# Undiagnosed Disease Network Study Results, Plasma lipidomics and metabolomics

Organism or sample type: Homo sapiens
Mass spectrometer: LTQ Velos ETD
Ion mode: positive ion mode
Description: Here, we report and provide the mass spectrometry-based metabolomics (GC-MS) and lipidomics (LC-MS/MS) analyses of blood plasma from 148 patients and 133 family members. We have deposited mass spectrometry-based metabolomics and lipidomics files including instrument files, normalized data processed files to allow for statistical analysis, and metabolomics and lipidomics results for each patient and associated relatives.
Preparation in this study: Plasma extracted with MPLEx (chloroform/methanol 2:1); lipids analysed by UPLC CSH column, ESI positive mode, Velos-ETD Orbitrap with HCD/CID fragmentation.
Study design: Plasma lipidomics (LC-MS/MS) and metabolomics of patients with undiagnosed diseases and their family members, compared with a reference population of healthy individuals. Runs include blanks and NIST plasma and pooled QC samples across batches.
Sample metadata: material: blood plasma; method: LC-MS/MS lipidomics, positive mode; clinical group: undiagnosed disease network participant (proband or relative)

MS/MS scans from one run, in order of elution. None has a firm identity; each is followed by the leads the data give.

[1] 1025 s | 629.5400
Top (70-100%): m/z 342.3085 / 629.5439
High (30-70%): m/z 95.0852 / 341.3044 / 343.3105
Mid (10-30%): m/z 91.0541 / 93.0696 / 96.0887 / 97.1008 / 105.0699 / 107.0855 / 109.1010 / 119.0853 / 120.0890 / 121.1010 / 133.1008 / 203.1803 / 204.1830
Best ion formula, uncertain: C41H71O4+. Likely class: Glycerolipids. The selected precursor is its M+2 isotope peak. Confidence 0.85.

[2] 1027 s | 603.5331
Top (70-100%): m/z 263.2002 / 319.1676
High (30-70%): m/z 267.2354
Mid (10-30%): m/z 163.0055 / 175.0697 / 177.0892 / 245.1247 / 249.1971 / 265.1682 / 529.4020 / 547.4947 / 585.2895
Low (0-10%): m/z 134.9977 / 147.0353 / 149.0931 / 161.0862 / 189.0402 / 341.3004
Best ion formula, uncertain: C39H71O4+.

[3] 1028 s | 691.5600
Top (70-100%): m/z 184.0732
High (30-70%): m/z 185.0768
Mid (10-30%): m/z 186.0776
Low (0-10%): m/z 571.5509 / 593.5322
Likely inorganic or metal-containing ion. This scan alone may not settle the call. Confidence 0.57.

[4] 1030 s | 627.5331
Top (70-100%): m/z 341.3044 [C21H41O3+]
High (30-70%): m/z 627.5339 [C41H71O4+ precursor]
Mid (10-30%): m/z 91.0538 [C7H7+] / 93.0694 [C7H9+] / 95.0852 [C7H11+] / 105.0696 [C8H9+] / 109.1008 [C8H13+] / 119.0853 [C9H11+] / 133.1010 [C10H13+] / 203.1792 [C15H23+]
Low (0-10%): m/z 97.1008 [C7H13+] / 107.0852 [C8H11+] / 117.0697 [C9H9+] / 121.1010 [C9H13+] / 123.1166 [C9H15+] / 131.0854 [C10H11+] / 147.1166 [C11H15+] / 395.3145 [C24H43O4+]
Best ion formula, uncertain: C41H71O4+.

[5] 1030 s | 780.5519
Top (70-100%): m/z 183.9909 [C7H5O4P+•]
High (30-70%): m/z 720.3646
Mid (10-30%): m/z 721.3520
Low (0-10%): m/z 596.3461 / 719.4604
Best ion formula, uncertain: C44H79NO8P+. Likely class: Glycerophospholipids. Confidence 0.85.

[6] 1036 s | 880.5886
Top (70-100%): m/z 184.0731 [C5H15NO4P+]
Mid (10-30%): m/z 502.3298 [C26H49NO6P+] / 526.3260
Low (0-10%): m/z 124.9996 [C2H6O4P+] / 576.2548 / 600.2529 / 785.4637 / 793.4727
Best ion formula, uncertain: C45H87NO13P+. This scan alone may not settle the call. Confidence 0.75.

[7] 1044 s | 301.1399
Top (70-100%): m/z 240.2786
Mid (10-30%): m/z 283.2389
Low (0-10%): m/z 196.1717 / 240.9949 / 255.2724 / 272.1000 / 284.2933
Ion formula C16H22NaO4+; adduct and structure open. Another ion of the same compound would help confirm this.

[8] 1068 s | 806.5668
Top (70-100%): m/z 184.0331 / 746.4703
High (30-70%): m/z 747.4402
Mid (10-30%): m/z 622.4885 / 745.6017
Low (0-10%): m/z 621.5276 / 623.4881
Best ion formula, uncertain: C46H81NO8P+. This scan alone may not settle the call. Much of the strong signal is not assigned to this ion.

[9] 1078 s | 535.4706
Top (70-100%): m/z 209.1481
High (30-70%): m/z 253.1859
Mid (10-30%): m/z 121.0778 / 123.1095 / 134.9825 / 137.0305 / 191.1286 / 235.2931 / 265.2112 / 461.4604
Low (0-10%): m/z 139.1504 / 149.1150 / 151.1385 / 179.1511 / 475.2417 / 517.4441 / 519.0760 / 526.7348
Ion formula C34H63O4+; adduct and structure open. This scan alone may not settle the call. Much of the strong signal is not assigned to this ion.

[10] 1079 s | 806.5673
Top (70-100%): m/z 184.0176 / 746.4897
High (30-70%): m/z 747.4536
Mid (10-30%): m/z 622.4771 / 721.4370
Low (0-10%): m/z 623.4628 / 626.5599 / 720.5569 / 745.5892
Best ion formula, uncertain: C46H81NO8P+.

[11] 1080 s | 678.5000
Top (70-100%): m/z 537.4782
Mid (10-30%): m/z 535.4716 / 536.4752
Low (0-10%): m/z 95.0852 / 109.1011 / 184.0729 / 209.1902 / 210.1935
Best ion formula, uncertain: C44H69ClNO2+. This scan alone may not settle the call.

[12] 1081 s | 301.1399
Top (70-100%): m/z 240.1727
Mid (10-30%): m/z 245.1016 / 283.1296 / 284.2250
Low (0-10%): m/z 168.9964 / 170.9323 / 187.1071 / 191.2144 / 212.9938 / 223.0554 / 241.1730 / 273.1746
Best ion formula, uncertain: C16H22NaO4+. This scan alone may not settle the call.

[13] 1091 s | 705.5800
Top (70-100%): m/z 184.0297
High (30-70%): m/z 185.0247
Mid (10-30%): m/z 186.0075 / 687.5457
Best ion formula, uncertain: C40H82O7P+. This scan alone may not settle the call.

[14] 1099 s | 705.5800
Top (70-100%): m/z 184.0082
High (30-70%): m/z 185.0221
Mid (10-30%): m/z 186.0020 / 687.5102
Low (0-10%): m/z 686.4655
Best ion formula, uncertain: C40H82O7P+. This scan alone may not settle the call.

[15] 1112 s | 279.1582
Top (70-100%): m/z 149.0231 [C8H5O3+]
Ion C16H23O4+, likely [M+H]+ of C16H22O4; structure open. Confidence 0.80.
Candidates for C16H22O4 [M+H]+, with the chance of each: 0.27 Dibutyl phthalate, CCCCOC(=O)c1ccccc1C(=O)OCCCC | 0.05 Octyl hydrogen phthalate, CCCCCCCCOC(=O)c1ccccc1C(=O)O | 0.05 Diisobutyl phthalate, CC(C)COC(=O)c1ccccc1C(=O)OCC(C)C | 0.63 other

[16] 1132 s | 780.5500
Top (70-100%): m/z 597.4847
High (30-70%): m/z 146.9816 [C2H5NaO4P+] / 575.5032 [C37H67O4+] / 721.4769 [C39H71NaO8P+] / 780.5504 [C42H80NNaO8P+ precursor]
Low (0-10%): m/z 465.2372
Ion C42H80NNaO8P+, likely [M+Na]+ of C42H80NO8P; structure open. Likely class: Glycerophospholipids. Confidence 0.83.

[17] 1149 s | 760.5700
Top (70-100%): m/z 184.0457 [C4H10NO7+]
Mid (10-30%): m/z 185.0380 / 186.0281
Best ion formula, uncertain: C45H78NO8+.

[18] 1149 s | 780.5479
Top (70-100%): m/z 146.9816 [C2H5NaO4P+] / 597.4846
High (30-70%): m/z 575.5031 [C37H67O4+] / 721.4769 [C39H71NaO8P+]
Mid (10-30%): m/z 184.0731 / 780.5503 [C42H80NNaO8P+ precursor]
Low (0-10%): m/z 465.2371 [C23H39NaO6P+]
Ion C42H80NNaO8P+, likely [M+Na]+ of C42H80NO8P; structure open. Confidence 0.83.

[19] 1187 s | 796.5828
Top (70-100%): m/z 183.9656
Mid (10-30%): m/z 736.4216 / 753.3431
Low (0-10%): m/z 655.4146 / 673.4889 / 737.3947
Best ion formula, uncertain: C45H83NO8P+. This scan alone may not settle the call.

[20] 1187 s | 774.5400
Top (70-100%): m/z 390.2181 [C22H33NO3P+]
High (30-70%): m/z 385.2149
Mid (10-30%): m/z 756.4661
Low (0-10%): m/z 183.9902 / 633.4616 [C38H66O5P+]
Tentatively the lipid PE 40:6 (C45H78NO8P, [M+H-H2O]+). Confidence 0.67.

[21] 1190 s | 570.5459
Top (70-100%): m/z 570.5471 [C35H72NO4+ precursor]
Mid (10-30%): m/z 95.0852 [C7H11+] / 109.1009 [C8H13+] / 121.1010 [C9H13+] / 135.1167 [C10H15+] / 225.2211 [C15H29O+] / 272.2964
Low (0-10%): m/z 93.0695 [C7H9+] / 96.0916 / 97.1010 [C7H13+] / 107.0852 [C8H11+] / 111.1170 [C8H15+] / 123.1166 [C9H15+] / 137.1322 [C10H17+] / 149.1324 [C11H17+] / 151.1481 [C11H19+] / 172.2076 / 254.2860
Best ion formula, uncertain: C35H72NO4+. This scan alone may not settle the call. Confidence 0.55.

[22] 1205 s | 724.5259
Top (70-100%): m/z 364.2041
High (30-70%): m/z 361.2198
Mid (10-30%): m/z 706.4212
Ion formula C41H75NO7P+; adduct and structure open. This scan alone may not settle the call. Confidence 0.91.

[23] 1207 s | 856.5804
Top (70-100%): m/z 673.5158
High (30-70%): m/z 146.9817 [C2H5NaO4P+]
Mid (10-30%): m/z 651.5344 [C43H71O4+] / 797.5089 [C45H75NaO8P+]
Low (0-10%): m/z 513.2375 [C27H39NaO6P+] / 674.5214 / 856.5826 [C48H84NNaO8P+ precursor]
Tentatively the lipid PC 40:6 (C48H84NO8P, [M+Na]+). Confidence 0.61.

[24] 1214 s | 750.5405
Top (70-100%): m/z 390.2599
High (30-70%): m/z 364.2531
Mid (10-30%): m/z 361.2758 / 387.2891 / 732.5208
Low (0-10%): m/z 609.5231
Best ion formula, uncertain: C43H77NO7P+.

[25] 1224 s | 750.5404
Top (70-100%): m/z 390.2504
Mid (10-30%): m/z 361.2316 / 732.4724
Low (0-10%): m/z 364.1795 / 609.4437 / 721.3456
Best ion formula, uncertain: C43H77NO7P+. This scan alone may not settle the call.
